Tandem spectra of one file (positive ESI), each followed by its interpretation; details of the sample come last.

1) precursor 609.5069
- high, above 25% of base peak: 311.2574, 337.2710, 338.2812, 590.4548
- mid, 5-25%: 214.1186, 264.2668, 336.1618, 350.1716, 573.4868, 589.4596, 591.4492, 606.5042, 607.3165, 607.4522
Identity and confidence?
Ion formula probably C37H69O6+. RT = 779 s

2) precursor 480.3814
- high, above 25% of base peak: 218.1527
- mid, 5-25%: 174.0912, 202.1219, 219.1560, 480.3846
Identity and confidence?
Formula candidates: C32H50NO2+ (38% of fragment height). RT = 790 s

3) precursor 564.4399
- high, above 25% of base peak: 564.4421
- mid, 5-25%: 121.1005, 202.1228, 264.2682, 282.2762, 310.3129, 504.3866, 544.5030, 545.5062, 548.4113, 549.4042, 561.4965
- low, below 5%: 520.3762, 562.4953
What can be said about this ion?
Fragments with one fitting formula: 121.1005 C9H13+. RT = 797 s

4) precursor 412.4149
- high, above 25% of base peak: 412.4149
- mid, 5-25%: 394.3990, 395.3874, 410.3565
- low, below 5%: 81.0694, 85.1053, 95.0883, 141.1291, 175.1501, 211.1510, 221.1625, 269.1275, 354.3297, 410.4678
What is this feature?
Ion formula probably C26H54NO2+. RT = 764 s

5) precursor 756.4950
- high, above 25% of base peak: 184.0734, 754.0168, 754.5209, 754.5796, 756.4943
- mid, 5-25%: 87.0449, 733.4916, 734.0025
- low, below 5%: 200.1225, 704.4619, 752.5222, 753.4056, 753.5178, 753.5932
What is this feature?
Ion formula probably C44H71NO7P+. RT = 749 s

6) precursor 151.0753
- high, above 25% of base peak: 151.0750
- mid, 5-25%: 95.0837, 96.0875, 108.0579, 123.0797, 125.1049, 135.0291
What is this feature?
Ion formula probably C9H11O2+. RT = 643 s

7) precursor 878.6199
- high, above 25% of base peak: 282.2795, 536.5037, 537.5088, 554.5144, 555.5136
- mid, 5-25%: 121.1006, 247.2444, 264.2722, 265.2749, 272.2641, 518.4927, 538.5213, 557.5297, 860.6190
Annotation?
Tentatively the lipid Hex2Cer 34:1;O3 (C46H87NO14, [M+H]+). Confidence 0.71. RT = 693 s.
Peaks: 121.1006: C9H13+; 518.4927: C34H64NO2+; 536.5037: C34H66NO3+; 554.5144: C34H68NO4+

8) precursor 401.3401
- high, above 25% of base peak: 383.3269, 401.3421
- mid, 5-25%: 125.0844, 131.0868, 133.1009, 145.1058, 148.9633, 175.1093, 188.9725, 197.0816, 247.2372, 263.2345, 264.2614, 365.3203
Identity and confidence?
Ion formula probably C27H45O2+. RT = 665 s

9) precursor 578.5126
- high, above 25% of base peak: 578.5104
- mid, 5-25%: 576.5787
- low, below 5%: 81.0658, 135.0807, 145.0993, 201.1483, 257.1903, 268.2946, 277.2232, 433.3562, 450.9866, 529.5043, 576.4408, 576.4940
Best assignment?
Ion formula probably C34H69NNaO4+. This ion alone may not settle the call. RT = 794 s

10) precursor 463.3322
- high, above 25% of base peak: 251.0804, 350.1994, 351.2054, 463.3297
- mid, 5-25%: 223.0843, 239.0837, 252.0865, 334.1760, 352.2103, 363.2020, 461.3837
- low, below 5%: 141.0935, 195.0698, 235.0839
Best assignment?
C30H43N2O2+; most likely C30H42N2O2 as [M+H]+. No structure assigned. A better scan would help confirm this. Confidence 0.88. RT = 795 s.
Peaks: 251.0804: C15H11N2O2+; 351.2054: C22H27N2O2+; 463.3297: precursor
Possible structures for C30H42N2O2 [M+H]+ (probability): 1,4-bis(2-ethylhexylamino)anthracene-9,10-dione, CCCCC(CC)CNc1ccc(NCC(CC)CCCC)c2c1C(=O)c1ccccc1C2=O: 0.10; 1,4-bis(octylamino)anthracene-9,10-dione, CCCCCCCCNc1ccc(NCCCCCCCC)c2c1C(=O)c1ccccc1C2=O: 0.08; something else: 0.82

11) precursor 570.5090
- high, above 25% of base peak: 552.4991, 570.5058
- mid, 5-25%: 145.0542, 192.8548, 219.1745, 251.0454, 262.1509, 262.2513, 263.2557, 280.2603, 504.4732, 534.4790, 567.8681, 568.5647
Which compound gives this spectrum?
Ion formula probably C34H68NO5+. RT = 748 s

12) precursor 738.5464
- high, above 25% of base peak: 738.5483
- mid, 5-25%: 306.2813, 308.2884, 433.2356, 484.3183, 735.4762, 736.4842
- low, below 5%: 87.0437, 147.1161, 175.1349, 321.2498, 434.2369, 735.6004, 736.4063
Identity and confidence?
Fragments with one fitting formula: 147.1161 C11H15+, 87.0437 C4H7O2+. RT = 742 s

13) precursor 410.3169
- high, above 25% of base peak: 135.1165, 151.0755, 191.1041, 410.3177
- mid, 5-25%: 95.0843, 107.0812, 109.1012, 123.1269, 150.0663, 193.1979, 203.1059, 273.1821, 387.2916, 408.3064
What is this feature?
Fragments with one fitting formula: 151.0755 C9H11O2+, 135.1165 C10H15+, 109.1012 C8H13+, 107.0812 C3H11N2O2+. RT = 708 s

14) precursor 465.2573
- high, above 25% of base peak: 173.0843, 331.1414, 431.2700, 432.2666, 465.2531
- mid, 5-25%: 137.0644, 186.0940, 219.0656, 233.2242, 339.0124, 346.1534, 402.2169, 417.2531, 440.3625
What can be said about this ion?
Precursor loses H2S to 431.2700, CH4S to 417.2531. RT = 655 s

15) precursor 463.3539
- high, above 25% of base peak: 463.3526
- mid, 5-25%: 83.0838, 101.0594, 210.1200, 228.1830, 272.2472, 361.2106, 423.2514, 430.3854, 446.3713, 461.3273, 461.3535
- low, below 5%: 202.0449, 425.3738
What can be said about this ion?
Fragments with one fitting formula: 101.0594 C5H9O2+. RT = 676 s

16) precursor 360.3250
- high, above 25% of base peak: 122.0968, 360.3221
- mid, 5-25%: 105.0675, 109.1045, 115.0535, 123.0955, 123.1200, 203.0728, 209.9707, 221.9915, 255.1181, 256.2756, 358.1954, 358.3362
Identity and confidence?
Fragments with one fitting formula: 115.0535 C9H7+. RT = 665 s

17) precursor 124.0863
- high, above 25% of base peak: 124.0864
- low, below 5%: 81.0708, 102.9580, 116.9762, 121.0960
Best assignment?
Ion formula probably C6H10N3+. A better scan would help confirm this. RT = 795 s

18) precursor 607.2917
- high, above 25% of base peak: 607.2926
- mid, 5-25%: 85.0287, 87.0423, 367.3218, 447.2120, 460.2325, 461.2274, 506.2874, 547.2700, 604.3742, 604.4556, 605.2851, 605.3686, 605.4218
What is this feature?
Precursor loses C2H4O2 to 547.2700. Fragments with one fitting formula: 85.0287 C4H5O2+. RT = 674 s

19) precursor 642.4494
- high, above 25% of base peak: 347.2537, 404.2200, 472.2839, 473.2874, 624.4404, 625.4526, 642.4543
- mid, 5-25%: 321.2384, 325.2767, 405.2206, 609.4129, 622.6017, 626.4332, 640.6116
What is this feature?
Formula candidates: C34H64N3O6S+ (59% of fragment height). RT = 721 s

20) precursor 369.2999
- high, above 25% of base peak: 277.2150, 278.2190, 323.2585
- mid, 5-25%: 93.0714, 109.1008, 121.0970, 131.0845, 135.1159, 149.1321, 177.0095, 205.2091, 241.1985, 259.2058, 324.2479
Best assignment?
Ion formula probably C22H41O4+. Much of the strong signal is not assigned to this ion. RT = 662 s

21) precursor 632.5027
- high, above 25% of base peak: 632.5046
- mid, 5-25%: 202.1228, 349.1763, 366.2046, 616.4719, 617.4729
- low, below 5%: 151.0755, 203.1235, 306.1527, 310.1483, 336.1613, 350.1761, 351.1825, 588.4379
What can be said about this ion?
Unassigned. RT = 730 s

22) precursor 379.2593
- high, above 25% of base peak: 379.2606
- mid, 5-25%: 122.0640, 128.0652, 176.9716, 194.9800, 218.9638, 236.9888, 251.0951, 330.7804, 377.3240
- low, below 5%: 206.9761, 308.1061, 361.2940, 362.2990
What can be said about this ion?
Ion formula probably C24H36NaO2+. This ion alone may not settle the call. RT = 679 s

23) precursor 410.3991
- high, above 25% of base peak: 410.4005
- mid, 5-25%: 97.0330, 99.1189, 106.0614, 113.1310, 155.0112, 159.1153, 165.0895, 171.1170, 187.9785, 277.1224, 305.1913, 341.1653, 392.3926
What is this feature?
Unknown. RT = 719 s

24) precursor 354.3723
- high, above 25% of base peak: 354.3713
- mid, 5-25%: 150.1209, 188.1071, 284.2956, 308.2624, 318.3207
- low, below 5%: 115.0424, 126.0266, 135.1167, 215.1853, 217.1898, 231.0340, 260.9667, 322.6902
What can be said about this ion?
The ion is C23H48NO+. A better scan would help confirm this. RT = 726 s

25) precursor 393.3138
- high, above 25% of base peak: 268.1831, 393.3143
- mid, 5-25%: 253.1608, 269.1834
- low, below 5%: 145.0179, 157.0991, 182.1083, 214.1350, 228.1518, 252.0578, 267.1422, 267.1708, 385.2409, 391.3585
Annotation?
Ion formula probably C28H41O+. A better scan would help confirm this. RT = 747 s

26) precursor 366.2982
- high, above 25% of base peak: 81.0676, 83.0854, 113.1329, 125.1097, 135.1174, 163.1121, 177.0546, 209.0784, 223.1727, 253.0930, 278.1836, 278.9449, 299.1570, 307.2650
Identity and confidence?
Fragments with one fitting formula: 83.0854 C6H11+. RT = 671 s

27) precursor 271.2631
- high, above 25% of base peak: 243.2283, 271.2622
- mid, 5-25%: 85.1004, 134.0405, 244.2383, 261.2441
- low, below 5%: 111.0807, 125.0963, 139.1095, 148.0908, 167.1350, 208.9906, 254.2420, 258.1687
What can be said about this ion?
C17H35O2+; most likely C17H34O2 as [M+H]+. No structure assigned. RT = 700 s

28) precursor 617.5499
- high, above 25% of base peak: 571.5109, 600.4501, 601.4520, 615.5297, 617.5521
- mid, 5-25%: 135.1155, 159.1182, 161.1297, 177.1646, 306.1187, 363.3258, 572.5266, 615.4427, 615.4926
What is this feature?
Ion formula probably C40H73O4+. RT = 798 s

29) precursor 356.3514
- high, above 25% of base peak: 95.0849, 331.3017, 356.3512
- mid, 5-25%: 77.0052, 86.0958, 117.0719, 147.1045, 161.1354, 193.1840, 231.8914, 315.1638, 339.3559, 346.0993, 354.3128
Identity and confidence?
Ion formula probably C22H46NO2+. RT = 657 s

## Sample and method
Source: Mus musculus
Mass spectrometer: maXis
Title: CalTech murine model autism study
Accession: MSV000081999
